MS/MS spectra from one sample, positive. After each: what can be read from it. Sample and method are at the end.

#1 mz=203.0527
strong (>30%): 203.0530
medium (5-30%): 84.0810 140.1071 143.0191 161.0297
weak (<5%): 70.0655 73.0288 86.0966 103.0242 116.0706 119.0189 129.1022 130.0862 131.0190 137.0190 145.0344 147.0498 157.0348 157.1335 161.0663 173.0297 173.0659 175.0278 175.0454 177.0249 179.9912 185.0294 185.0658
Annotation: Small ions: 73.0288 C3H5O2+. RT = 21 s

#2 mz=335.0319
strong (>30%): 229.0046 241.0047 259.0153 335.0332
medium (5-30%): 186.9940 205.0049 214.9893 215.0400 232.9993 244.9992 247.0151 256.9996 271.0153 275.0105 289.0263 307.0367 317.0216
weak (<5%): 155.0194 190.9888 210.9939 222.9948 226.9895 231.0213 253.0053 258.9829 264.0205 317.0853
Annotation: Mass differences fit CO to 307.0367, CH2O2 to 289.0263, C2H4O2 to 275.0105, CH2O2 + H2O to 271.0153. Tentative formulas, best first: C15H12O7P+ (97% of fragment height); C16H12ClO6+ (91% of fragment height). If C15H12O7P+: fragments: 317.0216 C15H10O6P+, 307.0367 C14H12O6P+, 289.0263 C14H10O5P+, 275.0105 C13H8O5P+, 271.0153 C14H8O4P+, 259.0153 C13H8O4P+, 247.0151 C12H8O4P+, 232.9993 C11H6O4P+, 205.0049 C10H6O3P+. RT = 16 s

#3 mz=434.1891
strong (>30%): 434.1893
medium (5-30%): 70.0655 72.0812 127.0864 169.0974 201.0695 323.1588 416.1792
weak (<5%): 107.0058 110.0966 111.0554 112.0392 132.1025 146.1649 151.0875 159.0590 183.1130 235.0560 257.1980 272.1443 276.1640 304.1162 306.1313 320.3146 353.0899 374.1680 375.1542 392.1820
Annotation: C17H32N5O4S2+; most likely C17H31N5O4S2 as [M+H]+. No structure assigned. Likely class: Carboxylic acids and derivatives. Estimated probability 0.84. RT = 24 s.
Assigned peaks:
- 70.0655: C4H8N+
- 72.0812: C4H10N+
- 110.0966: C7H12N+
- 111.0554: C5H7N2O+
- 112.0392: C5H6NO2+
- 127.0864: C6H11N2O+
- 132.1025: C6H14NO2+
- 146.1649: C7H20N3+
- 151.0875: C8H11N2O+
- 159.0590: C6H11N2OS+
- 169.0974: C8H13N2O2+
- 183.1130: C9H15N2O2+
- 257.1980: C12H25N4O2+
- 276.1640: C13H26NO3S+
- 306.1313: C12H24N3O2S2+
- 374.1680: C15H28N5O2S2+ (C2H4O2 lost)
- 416.1792: C17H30N5O3S2+ (H2O lost)
- 434.1893: C17H32N5O4S2+ precursor

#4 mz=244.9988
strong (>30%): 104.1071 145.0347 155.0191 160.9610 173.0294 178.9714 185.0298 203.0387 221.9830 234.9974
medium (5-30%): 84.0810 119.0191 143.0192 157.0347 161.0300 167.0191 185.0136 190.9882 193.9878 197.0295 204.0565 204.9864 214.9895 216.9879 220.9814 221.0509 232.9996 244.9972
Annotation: Mass differences fit CH2O to 214.9895. RT = 15 s

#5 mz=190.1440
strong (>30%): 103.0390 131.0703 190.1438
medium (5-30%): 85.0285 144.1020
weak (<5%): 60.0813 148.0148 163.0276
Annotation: [M]+ of C9H20NO3, probably [(2R)-4-ethoxy-2-hydroxy-4-oxobutyl]-trimethylazanium, CCOC(=O)CC(O)C[N+](C)(C)C. Estimated probability 0.71. RT = 18 s.
Candidates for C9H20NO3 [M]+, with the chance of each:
- [(2R)-4-ethoxy-2-hydroxy-4-oxobutyl]-trimethylazanium, CCOC(=O)CC(O)C[N+](C)(C)C 71%
- something else 29%
Assigned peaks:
- 60.0813: C3H10N+ protonated trimethylamine
- 85.0285: C4H5O2+ acylcarnitine marker
- 103.0390: C4H7O3+ (C5H13N lost)
- 131.0703: C6H11O3+ (*CC(O)CC(=O)OCC)
- 144.1020: C7H14NO2+ (C2H6O lost)
- 190.1438: C9H20NO3+ precursor

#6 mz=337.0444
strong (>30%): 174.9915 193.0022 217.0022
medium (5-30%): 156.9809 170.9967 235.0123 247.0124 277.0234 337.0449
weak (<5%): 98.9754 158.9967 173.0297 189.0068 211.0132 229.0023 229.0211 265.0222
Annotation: Likely metal adduct ion. Estimated probability 0.84. RT = 21 s

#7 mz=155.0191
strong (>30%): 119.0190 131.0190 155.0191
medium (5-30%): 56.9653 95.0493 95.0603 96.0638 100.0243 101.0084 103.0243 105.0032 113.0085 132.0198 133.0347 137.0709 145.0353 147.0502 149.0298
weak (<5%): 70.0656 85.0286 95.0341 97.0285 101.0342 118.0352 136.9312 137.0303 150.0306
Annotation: Mass differences fit C2H2O to 113.0085. RT = 21 s

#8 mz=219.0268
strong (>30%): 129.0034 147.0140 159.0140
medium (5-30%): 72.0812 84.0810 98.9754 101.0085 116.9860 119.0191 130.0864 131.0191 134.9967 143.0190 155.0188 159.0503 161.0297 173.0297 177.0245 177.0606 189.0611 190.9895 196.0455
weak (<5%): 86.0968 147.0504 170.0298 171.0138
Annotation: No annotation. RT = 17 s

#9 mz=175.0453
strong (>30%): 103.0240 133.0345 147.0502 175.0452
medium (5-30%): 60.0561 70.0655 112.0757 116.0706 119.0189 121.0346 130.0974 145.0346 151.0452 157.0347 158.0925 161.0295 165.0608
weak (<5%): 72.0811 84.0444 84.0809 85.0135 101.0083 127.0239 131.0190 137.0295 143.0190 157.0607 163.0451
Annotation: Mass differences fit H2O to 157.0347, CO to 147.0502, CH2O to 145.0346, C2H2O to 133.0345. RT = 18 s

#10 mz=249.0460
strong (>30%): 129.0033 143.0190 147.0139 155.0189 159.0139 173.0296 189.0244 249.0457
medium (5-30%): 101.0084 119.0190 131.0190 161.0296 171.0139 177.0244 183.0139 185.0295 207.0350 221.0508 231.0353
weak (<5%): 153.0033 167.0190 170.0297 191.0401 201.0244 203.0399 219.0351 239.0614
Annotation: Mass differences fit CO to 221.0508, C2H4O2 to 189.0244. RT = 17 s

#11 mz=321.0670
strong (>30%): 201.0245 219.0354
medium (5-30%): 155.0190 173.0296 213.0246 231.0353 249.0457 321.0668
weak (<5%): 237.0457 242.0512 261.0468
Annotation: Tentative formulas, best first: C9H13N4O9+ (85% of fragment height). RT = 20 s

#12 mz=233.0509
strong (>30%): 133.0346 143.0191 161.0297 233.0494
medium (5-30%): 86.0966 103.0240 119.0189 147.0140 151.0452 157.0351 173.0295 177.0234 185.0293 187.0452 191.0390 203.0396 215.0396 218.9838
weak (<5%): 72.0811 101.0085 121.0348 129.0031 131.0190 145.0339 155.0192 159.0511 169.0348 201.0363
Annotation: Mass differences fit H2O to 215.0396, CH2O to 203.0396, CH2O2 to 187.0452, C2H4O2 to 173.0295. RT = 19 s

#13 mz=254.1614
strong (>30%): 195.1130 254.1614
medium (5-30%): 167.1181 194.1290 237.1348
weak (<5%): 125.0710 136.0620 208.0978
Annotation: [M+H]+ of C11H19N5O2; a weak lead is Verpacamide A, NC(N)=NCCCC1NC(=O)C2CCCN2C1=O or something close to it. Likely class: Carboxylic acids and derivatives. Estimated probability 0.60. RT = 24 s.
Candidates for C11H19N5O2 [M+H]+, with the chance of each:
- Verpacamide A, NC(N)=NCCCC1NC(=O)C2CCCN2C1=O 60%
- something else 40%
Assigned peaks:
- 136.0620: C5H6N5+
- 167.1181: C9H15N2O+ (C2H5N3O lost)
- 194.1290: C10H16N3O+ (CH4N2O lost)
- 195.1130: C10H15N2O2+ (CH5N3 lost)
- 237.1348: C11H17N4O2+ (NH3 lost)
- 254.1614: C11H20N5O2+ precursor

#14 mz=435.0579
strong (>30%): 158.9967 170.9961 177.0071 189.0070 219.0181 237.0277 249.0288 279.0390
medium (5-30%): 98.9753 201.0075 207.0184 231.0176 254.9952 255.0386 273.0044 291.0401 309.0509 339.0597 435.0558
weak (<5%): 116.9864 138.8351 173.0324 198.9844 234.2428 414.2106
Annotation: Likely metal adduct ion. Estimated probability 0.52. RT = 20 s

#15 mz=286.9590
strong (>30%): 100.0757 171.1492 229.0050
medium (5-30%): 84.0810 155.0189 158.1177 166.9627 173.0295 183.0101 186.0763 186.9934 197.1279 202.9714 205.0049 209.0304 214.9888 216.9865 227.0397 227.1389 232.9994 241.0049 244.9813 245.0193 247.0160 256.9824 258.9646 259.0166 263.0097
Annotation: Mass differences fit CO to 258.9646. Small ions: 84.0810 C5H10N+. RT = 16 s

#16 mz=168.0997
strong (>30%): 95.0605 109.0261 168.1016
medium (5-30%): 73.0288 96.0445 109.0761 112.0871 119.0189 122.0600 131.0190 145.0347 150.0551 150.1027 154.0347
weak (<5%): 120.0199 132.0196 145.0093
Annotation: Ion formula probably C9H14NO2+. Some main peaks are unassigned, so the spectrum may be mixed. RT = 17 s

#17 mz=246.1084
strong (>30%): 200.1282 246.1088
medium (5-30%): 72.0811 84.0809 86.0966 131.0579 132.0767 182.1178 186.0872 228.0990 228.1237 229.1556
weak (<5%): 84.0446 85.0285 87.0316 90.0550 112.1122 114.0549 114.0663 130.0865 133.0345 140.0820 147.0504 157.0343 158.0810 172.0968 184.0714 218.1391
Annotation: Ion formula probably C9H16N3O5+. This scan alone may not settle the call. Estimated probability 0.81. RT = 20 s.
Assigned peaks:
- 72.0811: C4H10N+
- 84.0446: C4H6NO+
- 84.0809: C5H10N+
- 85.0285: C4H5O2+
- 86.0966: C5H12N+
- 90.0550: C3H8NO2+
- 112.1122: C7H14N+
- 114.0549: C5H8NO2+
- 114.0663: C4H8N3O+
- 130.0865: C6H12NO2+
- 132.0767: C4H10N3O2+
- 140.0820: C6H10N3O+
- 158.0810: C7H12NO3+ (C2H4N2O2 lost)
- 172.0968: C8H14NO3+ (CH2N2O2 lost)
- 184.0714: C7H10N3O3+ (C2H6O2 lost)
- 186.0872: C7H12N3O3+ (C2H4O2 lost)
- 228.0990: C9H14N3O4+ (H2O lost)
- 246.1088: C9H16N3O5+ precursor

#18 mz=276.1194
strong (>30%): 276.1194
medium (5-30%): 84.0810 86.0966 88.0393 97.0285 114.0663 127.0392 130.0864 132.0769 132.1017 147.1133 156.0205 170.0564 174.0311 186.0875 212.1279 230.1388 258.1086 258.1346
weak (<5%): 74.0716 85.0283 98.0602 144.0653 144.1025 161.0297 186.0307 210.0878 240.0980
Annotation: Ion formula probably C10H18N3O6+. This scan alone may not settle the call. Estimated probability 0.83. RT = 20 s.
Assigned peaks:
- 84.0810: C5H10N+
- 85.0283: C4H5O2+
- 86.0966: C5H12N+
- 88.0393: C3H6NO2+
- 97.0285: C5H5O2+
- 98.0602: C5H8NO+
- 114.0663: C4H8N3O+
- 127.0392: C6H7O3+
- 130.0864: C6H12NO2+
- 132.0769: C4H10N3O2+
- 132.1017: C6H14NO2+
- 144.0653: C6H10NO3+
- 144.1025: C7H14NO2+
- 147.1133: C6H15N2O2+
- 170.0564: C6H8N3O3+
- 186.0875: C7H12N3O3+ (C3H6O3 lost)
- 210.0878: C9H12N3O3+ (CH6O3 lost)
- 240.0980: C10H14N3O4+ (2 H2O lost)
- 258.1086: C10H16N3O5+ (H2O lost)
- 276.1194: C10H18N3O6+ precursor

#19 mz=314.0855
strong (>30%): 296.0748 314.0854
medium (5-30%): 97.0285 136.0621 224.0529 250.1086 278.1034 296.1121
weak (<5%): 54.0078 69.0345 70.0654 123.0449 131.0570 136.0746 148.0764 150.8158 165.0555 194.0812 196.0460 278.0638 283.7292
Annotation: Ion formula probably C11H17NNaO8+. Estimated probability 0.56. RT = 22 s.
Candidates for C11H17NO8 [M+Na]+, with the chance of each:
- 5-N-Acetyl-2-deoxy-2,3-didehydro-neuraminic acid, CC(=O)NC1C(O)C=C(C(=O)O)OC1C(O)C(O)CO 25%
- N-Fructosyl pyroglutamate, O=C(O)C1CCC(=O)N1CC1(O)OC(CO)C(O)C1O 4%
- something else 71%
Assigned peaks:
- 69.0345: C4H5O+
- 70.0654: C4H8N+
- 97.0285: C5H5O2+
- 123.0449: C7H7O2+
- 148.0764: C9H10NO+
- 165.0555: C9H9O3+
- 194.0812: C10H12NO3+
- 196.0460: C5H10NO7+
- 224.0529: C8H11NNaO5+ (C3H6O3 lost)
- 296.0748: C11H15NNaO7+ (H2O lost)
- 314.0854: C11H17NNaO8+ precursor

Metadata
Organism or sample type: Homo sapiens
Acquired on: Q Exactive
Material: feces swab
Treatment: bacteriophage therapy with antibiotics
Method: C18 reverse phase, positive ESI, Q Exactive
Time: day 25
Clinical group: Staphylococcus aureus device infection
Extract: ethanol-water (9:1)
Dataset: Bacteriophage
Keywords: Bacteriophage, Bacteria, Infection, Swabs, Human, metabolomics
